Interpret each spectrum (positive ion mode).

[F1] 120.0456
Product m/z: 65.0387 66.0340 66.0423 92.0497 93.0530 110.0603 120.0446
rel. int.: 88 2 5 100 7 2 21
[M+H-H2O]+ of C7H7NO2; best candidate, uncertain: 2-Aminobenzoic acid, Nc1ccccc1C(=O)O. (p = 0.59). Eluted at 4.2 min.
Annotated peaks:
  m/z 65.0387 C5H5+
  m/z 92.0497 C6H6N+
  m/z 120.0446 C7H6NO+ (precursor)
Candidates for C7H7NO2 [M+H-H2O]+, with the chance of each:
  2-Aminobenzoic acid, Nc1ccccc1C(=O)O: 59%
  other: 41%

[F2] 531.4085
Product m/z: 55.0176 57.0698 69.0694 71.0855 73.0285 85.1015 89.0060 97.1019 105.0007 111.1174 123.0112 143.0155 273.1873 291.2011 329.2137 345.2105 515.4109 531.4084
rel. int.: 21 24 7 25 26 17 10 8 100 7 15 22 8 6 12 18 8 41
[M+H]+ of C30H58O5S; probably CCCCCCCCCCCCOC(=O)CCSCCC(=O)OCCCCCCC(O)CCCCC or a near isomer. Likely class: Carboxylic acids and derivatives. (p = 0.84). Eluted at 24.1 min.
Annotated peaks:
  m/z 55.0176 C3H3O+
  m/z 57.0698 C4H9+
  m/z 69.0694 C5H9+
  m/z 71.0855 C5H11+
  m/z 73.0285 C3H5O2+
  m/z 85.1015 C6H13+
  m/z 89.0060 C3H5OS+
  m/z 97.1019 C7H13+
  m/z 105.0007 C3H5O2S+
  m/z 111.1174 C8H15+
  m/z 123.0112 C3H7O3S+
  m/z 143.0155 C6H7O2S+
  m/z 291.2011 C15H31O3S+
  m/z 329.2137 C18H33O3S+
  m/z 345.2105 C18H33O4S+
  m/z 531.4084 C30H59O5S+ (precursor)
Candidates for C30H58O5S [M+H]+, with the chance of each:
  Didodecyl 3,3'-sulphinylbispropionate, CCCCCCCCCCCCOC(=O)CC[S+]([O-])CCC(=O)OCCCCCCCCCCCC: 30%
  CCCCCCCCCCCCOC(=O)CCSCCC(=O)OCCCCCCC(O)CCCCC: 5%
  CCCCCCCCCCCCOC(=O)CCSCC(O)C(=O)OCCCCCCCCCCCC: 4%
  CC(C)CCCCCCCCCOC(=O)CC[S+]([O-])CCC(=O)OCCCCCCCCCC(C)C (in silico): 3%
  CCCCCCCCCCCCOC(=O)CCSCCC(=O)OCCCCCCCCCCCCO (in silico): 3%
  other: 55%

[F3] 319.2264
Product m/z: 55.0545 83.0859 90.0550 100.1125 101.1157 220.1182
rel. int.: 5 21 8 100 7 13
By mass alone: 100.1125 C6H14N+, 90.0550 C3H8NO2+, 83.0859 C6H11+, 55.0545 C4H7+. Eluted at 1.6 min.

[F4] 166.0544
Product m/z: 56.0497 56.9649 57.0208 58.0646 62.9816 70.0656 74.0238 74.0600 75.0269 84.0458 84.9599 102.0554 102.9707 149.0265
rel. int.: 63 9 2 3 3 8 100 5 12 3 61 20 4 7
[M+H]+ of C5H11NO3S, probably Methionine sulfoxide, C[S+]([O-])CCC(N)C(=O)O. Likely class: Carboxylic acids and derivatives. (p = 0.79). Eluted at 0.6 min.
Annotated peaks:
  m/z 56.0497 C3H6N+
  m/z 70.0656 C4H8N+
  m/z 74.0238 C2H4NO2+
  m/z 74.0600 C3H8NO+
  m/z 102.0554 C4H8NO2+ (piece *CCC(N)C(=O)O)
  m/z 149.0265 C5H9O3S+
Candidates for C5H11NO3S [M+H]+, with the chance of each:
  Methionine sulfoxide, C[S+]([O-])CCC(N)C(=O)O: 79%
  other: 21%

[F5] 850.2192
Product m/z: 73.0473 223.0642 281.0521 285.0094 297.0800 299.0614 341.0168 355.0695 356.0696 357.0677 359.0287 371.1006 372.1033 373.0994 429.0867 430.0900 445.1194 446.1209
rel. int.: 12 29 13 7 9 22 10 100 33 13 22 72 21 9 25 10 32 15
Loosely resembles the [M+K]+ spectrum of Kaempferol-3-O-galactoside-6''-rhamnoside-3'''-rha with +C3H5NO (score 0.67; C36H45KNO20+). Eluted at 22.1 min.

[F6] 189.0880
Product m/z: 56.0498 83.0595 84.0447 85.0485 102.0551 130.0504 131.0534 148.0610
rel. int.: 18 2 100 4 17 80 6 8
[M+H]+ of C7H12N2O4; best candidate, uncertain: Aceglutamide, CC(=O)NC(CCC(N)=O)C(=O)O. Likely class: Carboxylic acids and derivatives. (p = 0.66). Eluted at 0.7 min.
Annotated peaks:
  m/z 56.0498 C3H6N+
  m/z 84.0447 C4H6NO+
  m/z 102.0551 C4H8NO2+
  m/z 130.0504 C5H8NO3+
  m/z 148.0610 C5H10NO4+
Candidates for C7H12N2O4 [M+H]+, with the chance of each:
  Aceglutamide, CC(=O)NC(CCC(N)=O)C(=O)O: 66%
  other: 34%

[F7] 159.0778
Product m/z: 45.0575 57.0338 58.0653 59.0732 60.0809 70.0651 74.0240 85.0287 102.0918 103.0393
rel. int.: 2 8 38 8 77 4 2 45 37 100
Tentative composition C6H11N2O3+. (p = 0.68). Eluted at 0.6 min.
Annotated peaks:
  m/z 57.0338 C3H5O+
  m/z 58.0653 C3H8N+
  m/z 60.0809 C3H10N+
  m/z 70.0651 C4H8N+
  m/z 85.0287 C4H5O2+
  m/z 103.0393 C4H7O3+

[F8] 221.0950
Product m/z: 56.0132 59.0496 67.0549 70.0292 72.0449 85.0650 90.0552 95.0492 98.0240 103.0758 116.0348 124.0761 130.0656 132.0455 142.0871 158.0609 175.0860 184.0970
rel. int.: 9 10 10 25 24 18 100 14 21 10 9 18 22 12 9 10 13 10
Tentative composition C11H13N2O3+. (p = 0.69). Eluted at 1.7 min.
Annotated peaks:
  m/z 56.0132 C2H2NO+
  m/z 59.0496 C3H7O+
  m/z 67.0549 C5H7+
  m/z 70.0292 C3H4NO+
  m/z 72.0449 C3H6NO+
  m/z 85.0650 C5H9O+
  m/z 90.0552 C3H8NO2+
  m/z 95.0492 C6H7O+
  m/z 98.0240 C4H4NO2+
  m/z 116.0348 C4H6NO3+
  m/z 124.0761 C7H10NO+
  m/z 130.0656 C9H8N+
  m/z 132.0455 C8H6NO+
  m/z 158.0609 C10H8NO+
  m/z 175.0860 C10H11N2O+
Candidates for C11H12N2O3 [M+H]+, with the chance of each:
  Oxindolylalanine, NC(CC1C(=O)Nc2ccccc21)C(=O)O: 14%
  other: 86%

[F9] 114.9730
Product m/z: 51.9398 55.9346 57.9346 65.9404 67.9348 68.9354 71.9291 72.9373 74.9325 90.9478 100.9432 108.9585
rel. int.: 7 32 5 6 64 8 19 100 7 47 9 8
Likely inorganic or metal-containing ion. (p = 0.80). Eluted at 24.9 min.

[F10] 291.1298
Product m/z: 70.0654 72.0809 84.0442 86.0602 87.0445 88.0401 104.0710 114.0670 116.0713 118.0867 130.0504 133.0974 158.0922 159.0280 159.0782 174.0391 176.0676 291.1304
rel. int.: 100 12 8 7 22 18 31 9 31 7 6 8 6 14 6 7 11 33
[M+H]+ of C10H18N4O6, probably Argininosuccinic acid, N=C(NCCCC(N)C(=O)O)NC(CC(=O)O)C(=O)O. Likely class: Carboxylic acids and derivatives. (p = 0.84). Eluted at 0.6 min.
Annotated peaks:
  m/z 70.0654 C4H8N+
  m/z 72.0809 C4H10N+
  m/z 84.0442 C4H6NO+
  m/z 86.0602 C4H8NO+
  m/z 87.0445 C4H7O2+
  m/z 88.0401 C3H6NO2+
  m/z 104.0710 C4H10NO2+ (piece *CCC(N)C(=O)O)
  m/z 114.0670 C4H8N3O+
  m/z 116.0713 C5H10NO2+ (piece *CCCC(N)C(=O)O)
  m/z 118.0867 C5H12NO2+ (piece *CCCC(N)C(=O)O)
  m/z 130.0504 C5H8NO3+
  m/z 133.0974 C5H13N2O2+ (piece *NCCCC(N)C(=O)O)
  m/z 158.0922 C6H12N3O2+ (piece *C(=N)NCCCC(N)C(=O)O)
  m/z 159.0782 C6H11N2O3+
  m/z 174.0391 C6H8NO5+
  m/z 176.0676 C5H10N3O4+ (piece *NC(=N)NC(CC(=O)O)C(=O)O)
  m/z 291.1304 C10H19N4O6+ (precursor)
Candidates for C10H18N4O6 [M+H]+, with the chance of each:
  Argininosuccinic acid, N=C(NCCCC(N)C(=O)O)NC(CC(=O)O)C(=O)O: 84%
  N=C(N)N(CCCC(N)C(=O)O)C(CC(=O)O)C(=O)O: 3%
  other: 13%

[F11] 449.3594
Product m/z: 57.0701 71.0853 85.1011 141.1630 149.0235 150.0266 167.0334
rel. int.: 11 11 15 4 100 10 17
By mass alone: 85.1011 C6H13+, 71.0853 C5H11+, 57.0701 C4H9+. Eluted at 22.7 min.

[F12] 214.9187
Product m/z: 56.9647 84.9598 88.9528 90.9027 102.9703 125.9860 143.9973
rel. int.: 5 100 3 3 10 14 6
Likely inorganic or metal-containing ion. (p = 0.80). Eluted at 24.7 min.

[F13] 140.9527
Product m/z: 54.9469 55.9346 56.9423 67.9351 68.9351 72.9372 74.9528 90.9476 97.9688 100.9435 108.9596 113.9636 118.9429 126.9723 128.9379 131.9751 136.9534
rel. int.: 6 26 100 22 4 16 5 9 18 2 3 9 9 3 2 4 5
Likely inorganic or metal-containing ion. (p = 0.80). Eluted at 24.9 min.

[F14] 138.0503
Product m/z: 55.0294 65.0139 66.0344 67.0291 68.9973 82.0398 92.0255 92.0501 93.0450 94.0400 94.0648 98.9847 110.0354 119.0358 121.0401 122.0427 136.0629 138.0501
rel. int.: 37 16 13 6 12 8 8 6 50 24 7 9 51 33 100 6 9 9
No annotation. Eluted at 1.0 min.

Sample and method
MS platform: impact II
Study design: Comparison of full-scan, data-dependent and data-independent acquisition modes in untargeted LC-MS metabolomics. A standard mixture of 134 endogenous metabolites and a human urine sample were analysed at high and low amounts. These runs are reversed-phase positive mode DDA.
Preparation in this study: Standard mixture and urine analysed by reversed-phase LC, positive electrospray ionization, Bruker impact II QTOF, data-dependent acquisition; high and low sample amounts, triplicate injections.
Run type: standard
Material: standard mixture of 134 endogenous metabolites
Method: reversed-phase, positive mode
Dose: High concentration
Dataset: MetaboLights MTBLS1572 - GNPS Comparison of Full-Scan, Data-Dependent, and Data-Independent Acquisition Modes in Liquid Chromatography-Mass Spectrometry Based Untargeted Metabolomics.
Tags: GNPS Metabolomics MetaboLights
Repository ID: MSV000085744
